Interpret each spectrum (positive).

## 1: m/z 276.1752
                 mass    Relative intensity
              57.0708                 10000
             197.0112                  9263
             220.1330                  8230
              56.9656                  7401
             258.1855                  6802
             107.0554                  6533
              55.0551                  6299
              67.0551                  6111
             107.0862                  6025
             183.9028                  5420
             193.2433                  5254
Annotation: Ion formula C20H22N+; adduct and structure open. A better scan would help confirm this. It comes off at 6.9 min.

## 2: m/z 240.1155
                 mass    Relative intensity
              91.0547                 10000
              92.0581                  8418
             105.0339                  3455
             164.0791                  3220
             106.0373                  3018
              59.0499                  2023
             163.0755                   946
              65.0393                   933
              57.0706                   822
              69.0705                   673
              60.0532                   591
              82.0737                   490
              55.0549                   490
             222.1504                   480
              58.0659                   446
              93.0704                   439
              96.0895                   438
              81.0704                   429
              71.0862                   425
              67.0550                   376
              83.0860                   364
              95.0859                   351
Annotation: Ion formula probably C13H19ClNO+. A better scan would help confirm this. It comes off at 6.9 min.
Annotated peaks: 55.0549 = C4H7+; 57.0706 = C4H9+; 58.0659 = C3H8N+; 59.0499 = C3H7O+; 65.0393 = C5H5+; 69.0705 = C5H9+; 71.0862 = C5H11+; 81.0704 = C6H9+; 91.0547 = C7H7+; 93.0704 = C7H9+; 105.0339 = C7H5O+

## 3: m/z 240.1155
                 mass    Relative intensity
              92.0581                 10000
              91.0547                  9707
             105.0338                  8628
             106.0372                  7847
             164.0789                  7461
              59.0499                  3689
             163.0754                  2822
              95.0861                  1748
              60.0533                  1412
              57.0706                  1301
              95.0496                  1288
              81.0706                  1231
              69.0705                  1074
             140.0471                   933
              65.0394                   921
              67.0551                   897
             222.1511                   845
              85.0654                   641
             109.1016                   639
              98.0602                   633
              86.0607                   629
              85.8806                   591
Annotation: C13H19ClNO+; most likely C13H18ClNO as [M+H]+. No structure assigned. A better scan would help confirm this. It comes off at 6.9 min.
Annotated peaks: 57.0706 = C4H9+; 59.0499 = C3H7O+; 65.0394 = C5H5+; 67.0551 = C5H7+; 69.0705 = C5H9+; 81.0706 = C6H9+; 85.0654 = C5H9O+; 86.0607 = C4H8NO+; 91.0547 = C7H7+; 95.0496 = C6H7O+; 95.0861 = C7H11+; 98.0602 = C5H8NO+; 105.0338 = C7H5O+; 109.1016 = C8H13+

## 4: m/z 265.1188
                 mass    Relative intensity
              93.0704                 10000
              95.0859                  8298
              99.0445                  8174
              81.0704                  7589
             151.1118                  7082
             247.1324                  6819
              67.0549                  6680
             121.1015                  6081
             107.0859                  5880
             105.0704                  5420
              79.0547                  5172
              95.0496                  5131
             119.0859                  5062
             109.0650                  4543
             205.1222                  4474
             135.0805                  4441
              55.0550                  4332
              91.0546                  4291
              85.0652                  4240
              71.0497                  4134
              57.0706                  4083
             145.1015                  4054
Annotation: Ion formula C13H17N2O4+; adduct and structure open. A better scan would help confirm this. It comes off at 6.9 min.
Annotated peaks: 55.0550 = C4H7+; 57.0706 = C4H9+; 67.0549 = C5H7+; 71.0497 = C4H7O+; 79.0547 = C6H7+; 81.0704 = C6H9+; 85.0652 = C5H9O+; 91.0546 = C7H7+; 93.0704 = C7H9+; 95.0496 = C6H7O+; 95.0859 = C7H11+; 99.0445 = C5H7O2+; 105.0704 = C8H9+; 107.0859 = C8H11+; 109.0650 = C7H9O+; 119.0859 = C9H11+; 121.1015 = C9H13+; 135.0805 = C9H11O+; 145.1015 = C11H13+; 151.1118 = C10H15O+

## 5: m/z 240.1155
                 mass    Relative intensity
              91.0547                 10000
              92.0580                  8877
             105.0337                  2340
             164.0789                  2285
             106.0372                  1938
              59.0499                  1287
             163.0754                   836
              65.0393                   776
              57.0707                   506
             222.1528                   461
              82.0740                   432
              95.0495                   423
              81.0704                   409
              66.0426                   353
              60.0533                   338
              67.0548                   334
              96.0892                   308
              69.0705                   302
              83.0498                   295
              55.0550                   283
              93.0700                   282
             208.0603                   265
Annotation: Ion formula probably C13H19ClNO+. A better scan would help confirm this. It comes off at 6.9 min.
Annotated peaks: 57.0707 = C4H9+; 59.0499 = C3H7O+; 65.0393 = C5H5+; 81.0704 = C6H9+; 91.0547 = C7H7+; 95.0495 = C6H7O+; 105.0337 = C7H5O+

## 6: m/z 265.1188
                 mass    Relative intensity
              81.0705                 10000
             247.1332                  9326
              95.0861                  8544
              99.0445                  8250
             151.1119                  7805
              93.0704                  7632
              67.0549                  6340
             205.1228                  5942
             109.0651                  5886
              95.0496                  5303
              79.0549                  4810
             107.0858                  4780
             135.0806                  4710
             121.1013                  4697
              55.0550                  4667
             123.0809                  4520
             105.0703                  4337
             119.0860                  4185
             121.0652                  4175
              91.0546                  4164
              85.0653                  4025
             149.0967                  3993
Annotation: Ion formula C13H17N2O4+; adduct and structure open. A better scan would help confirm this. It comes off at 6.9 min.
Annotated peaks: 55.0550 = C4H7+; 67.0549 = C5H7+; 79.0549 = C6H7+; 81.0705 = C6H9+; 85.0653 = C5H9O+; 91.0546 = C7H7+; 93.0704 = C7H9+; 95.0496 = C6H7O+; 95.0861 = C7H11+; 99.0445 = C5H7O2+; 105.0703 = C8H9+; 107.0858 = C8H11+; 109.0651 = C7H9O+; 119.0860 = C9H11+; 121.0652 = C8H9O+; 121.1013 = C9H13+; 123.0809 = C8H11O+; 135.0806 = C9H11O+; 149.0967 = C10H13O+; 151.1119 = C10H15O+

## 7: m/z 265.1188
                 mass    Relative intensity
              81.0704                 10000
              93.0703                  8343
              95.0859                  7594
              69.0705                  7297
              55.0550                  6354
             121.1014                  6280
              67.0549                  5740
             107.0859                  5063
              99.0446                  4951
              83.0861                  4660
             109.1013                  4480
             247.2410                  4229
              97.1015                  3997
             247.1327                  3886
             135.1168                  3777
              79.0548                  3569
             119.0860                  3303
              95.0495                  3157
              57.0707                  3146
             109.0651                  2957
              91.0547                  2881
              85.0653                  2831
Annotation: Ion formula C13H17N2O4+; adduct and structure open. A better scan would help confirm this. It comes off at 6.9 min.
Annotated peaks: 55.0550 = C4H7+; 57.0707 = C4H9+; 67.0549 = C5H7+; 69.0705 = C5H9+; 79.0548 = C6H7+; 81.0704 = C6H9+; 83.0861 = C6H11+; 85.0653 = C5H9O+; 91.0547 = C7H7+; 93.0703 = C7H9+; 95.0495 = C6H7O+; 95.0859 = C7H11+; 97.1015 = C7H13+; 99.0446 = C5H7O2+; 107.0859 = C8H11+; 109.0651 = C7H9O+; 109.1013 = C8H13+; 119.0860 = C9H11+; 121.1014 = C9H13+; 135.1168 = C10H15+

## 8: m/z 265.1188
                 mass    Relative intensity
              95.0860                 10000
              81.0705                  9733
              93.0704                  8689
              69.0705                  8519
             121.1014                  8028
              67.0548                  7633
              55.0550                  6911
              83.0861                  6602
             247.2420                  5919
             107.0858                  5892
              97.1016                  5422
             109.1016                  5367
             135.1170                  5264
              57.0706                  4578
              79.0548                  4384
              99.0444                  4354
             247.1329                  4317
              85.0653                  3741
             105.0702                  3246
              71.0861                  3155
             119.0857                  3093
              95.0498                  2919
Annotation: Ion formula C13H17N2O4+; adduct and structure open. A better scan would help confirm this. It comes off at 6.9 min.
Annotated peaks: 55.0550 = C4H7+; 57.0706 = C4H9+; 67.0548 = C5H7+; 69.0705 = C5H9+; 71.0861 = C5H11+; 79.0548 = C6H7+; 81.0705 = C6H9+; 83.0861 = C6H11+; 85.0653 = C5H9O+; 93.0704 = C7H9+; 95.0498 = C6H7O+; 95.0860 = C7H11+; 97.1016 = C7H13+; 99.0444 = C5H7O2+; 105.0702 = C8H9+; 107.0858 = C8H11+; 109.1016 = C8H13+; 119.0857 = C9H11+; 121.1014 = C9H13+; 135.1170 = C10H15+

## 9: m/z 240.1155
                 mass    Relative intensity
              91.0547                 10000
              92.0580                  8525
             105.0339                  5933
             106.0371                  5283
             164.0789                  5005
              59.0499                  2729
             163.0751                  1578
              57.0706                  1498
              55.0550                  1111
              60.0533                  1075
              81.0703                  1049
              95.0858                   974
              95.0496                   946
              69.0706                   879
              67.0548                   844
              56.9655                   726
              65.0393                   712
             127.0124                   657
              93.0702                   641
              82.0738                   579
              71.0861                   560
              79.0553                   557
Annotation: C13H19ClNO+; most likely C13H18ClNO as [M+H]+. No structure assigned. A better scan would help confirm this. It comes off at 6.9 min.
Annotated peaks: 55.0550 = C4H7+; 57.0706 = C4H9+; 59.0499 = C3H7O+; 65.0393 = C5H5+; 67.0548 = C5H7+; 69.0706 = C5H9+; 71.0861 = C5H11+; 79.0553 = C6H7+; 81.0703 = C6H9+; 91.0547 = C7H7+; 93.0702 = C7H9+; 95.0496 = C6H7O+; 95.0858 = C7H11+; 105.0339 = C7H5O+

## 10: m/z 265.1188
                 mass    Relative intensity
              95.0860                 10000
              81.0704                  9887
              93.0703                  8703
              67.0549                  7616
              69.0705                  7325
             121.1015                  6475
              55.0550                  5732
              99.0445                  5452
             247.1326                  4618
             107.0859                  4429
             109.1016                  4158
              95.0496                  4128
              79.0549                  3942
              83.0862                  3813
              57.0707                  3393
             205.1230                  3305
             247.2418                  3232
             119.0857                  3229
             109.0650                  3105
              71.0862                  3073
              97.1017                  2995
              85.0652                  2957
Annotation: Ion formula C13H17N2O4+; adduct and structure open. A better scan would help confirm this. It comes off at 6.9 min.
Annotated peaks: 55.0550 = C4H7+; 57.0707 = C4H9+; 67.0549 = C5H7+; 69.0705 = C5H9+; 71.0862 = C5H11+; 79.0549 = C6H7+; 81.0704 = C6H9+; 83.0862 = C6H11+; 85.0652 = C5H9O+; 93.0703 = C7H9+; 95.0496 = C6H7O+; 95.0860 = C7H11+; 97.1017 = C7H13+; 99.0445 = C5H7O2+; 107.0859 = C8H11+; 109.0650 = C7H9O+; 109.1016 = C8H13+; 119.0857 = C9H11+; 121.1015 = C9H13+

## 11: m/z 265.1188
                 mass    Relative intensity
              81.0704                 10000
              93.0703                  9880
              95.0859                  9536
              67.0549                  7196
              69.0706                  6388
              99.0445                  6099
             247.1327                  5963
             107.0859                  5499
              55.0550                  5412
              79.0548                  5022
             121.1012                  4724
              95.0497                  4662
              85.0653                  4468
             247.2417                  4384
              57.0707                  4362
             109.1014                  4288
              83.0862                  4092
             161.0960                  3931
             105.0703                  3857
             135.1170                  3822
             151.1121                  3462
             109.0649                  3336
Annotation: Ion formula C13H17N2O4+; adduct and structure open. A better scan would help confirm this. It comes off at 6.9 min.
Annotated peaks: 55.0550 = C4H7+; 57.0707 = C4H9+; 67.0549 = C5H7+; 69.0706 = C5H9+; 79.0548 = C6H7+; 81.0704 = C6H9+; 83.0862 = C6H11+; 85.0653 = C5H9O+; 93.0703 = C7H9+; 95.0497 = C6H7O+; 95.0859 = C7H11+; 99.0445 = C5H7O2+; 105.0703 = C8H9+; 107.0859 = C8H11+; 109.0649 = C7H9O+; 109.1014 = C8H13+; 121.1012 = C9H13+; 135.1170 = C10H15+; 151.1121 = C10H15O+; 161.0960 = C11H13O+

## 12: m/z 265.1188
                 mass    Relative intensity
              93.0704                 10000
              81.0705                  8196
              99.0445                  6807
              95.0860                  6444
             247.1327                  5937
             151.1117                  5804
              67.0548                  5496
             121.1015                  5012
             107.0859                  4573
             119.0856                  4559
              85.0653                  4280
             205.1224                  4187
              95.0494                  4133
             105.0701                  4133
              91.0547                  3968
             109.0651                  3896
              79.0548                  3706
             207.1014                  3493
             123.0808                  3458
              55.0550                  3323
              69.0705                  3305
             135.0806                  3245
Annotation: Ion formula C13H17N2O4+; adduct and structure open. A better scan would help confirm this. It comes off at 6.9 min.
Annotated peaks: 55.0550 = C4H7+; 67.0548 = C5H7+; 69.0705 = C5H9+; 79.0548 = C6H7+; 81.0705 = C6H9+; 85.0653 = C5H9O+; 91.0547 = C7H7+; 93.0704 = C7H9+; 95.0494 = C6H7O+; 95.0860 = C7H11+; 99.0445 = C5H7O2+; 105.0701 = C8H9+; 107.0859 = C8H11+; 109.0651 = C7H9O+; 119.0856 = C9H11+; 121.1015 = C9H13+; 123.0808 = C8H11O+; 135.0806 = C9H11O+; 151.1117 = C10H15O+; 207.1014 = C12H15O3+

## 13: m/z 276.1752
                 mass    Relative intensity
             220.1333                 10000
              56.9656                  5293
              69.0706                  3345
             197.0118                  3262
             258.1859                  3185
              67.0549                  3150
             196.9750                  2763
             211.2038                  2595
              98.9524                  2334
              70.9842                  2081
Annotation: Ion formula probably C20H22N+. A better scan would help confirm this. It comes off at 6.9 min.

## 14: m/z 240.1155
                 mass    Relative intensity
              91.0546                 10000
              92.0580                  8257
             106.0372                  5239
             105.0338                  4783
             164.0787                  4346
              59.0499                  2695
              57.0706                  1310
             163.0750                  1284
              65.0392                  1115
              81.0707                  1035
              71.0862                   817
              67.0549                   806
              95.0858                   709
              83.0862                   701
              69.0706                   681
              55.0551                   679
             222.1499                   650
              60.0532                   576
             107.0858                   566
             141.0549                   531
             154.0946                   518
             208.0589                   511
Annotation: C13H19ClNO+; most likely C13H18ClNO as [M+H]+. No structure assigned. A better scan would help confirm this. It comes off at 6.9 min.
Annotated peaks: 55.0551 = C4H7+; 57.0706 = C4H9+; 59.0499 = C3H7O+; 65.0392 = C5H5+; 67.0549 = C5H7+; 69.0706 = C5H9+; 71.0862 = C5H11+; 81.0707 = C6H9+; 83.0862 = C6H11+; 91.0546 = C7H7+; 95.0858 = C7H11+; 105.0338 = C7H5O+; 107.0858 = C8H11+

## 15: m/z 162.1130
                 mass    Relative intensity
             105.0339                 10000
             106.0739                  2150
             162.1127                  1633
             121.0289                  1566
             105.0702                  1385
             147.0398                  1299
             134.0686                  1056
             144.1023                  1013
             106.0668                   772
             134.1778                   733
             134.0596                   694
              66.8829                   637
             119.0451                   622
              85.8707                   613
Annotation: Ion formula probably C7H16NO3+. Much of the strong signal is not assigned to this ion. It comes off at 6.9 min.

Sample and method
Source given for the study: chemicals
Acquired on: Q Exactive Plus
Time: 45 min
Setting: Floor surface
Dose: 0.1 uM
Material: phenylacetyl L-glutamine
Study: Swabbing Project Massive Documents data
Tags: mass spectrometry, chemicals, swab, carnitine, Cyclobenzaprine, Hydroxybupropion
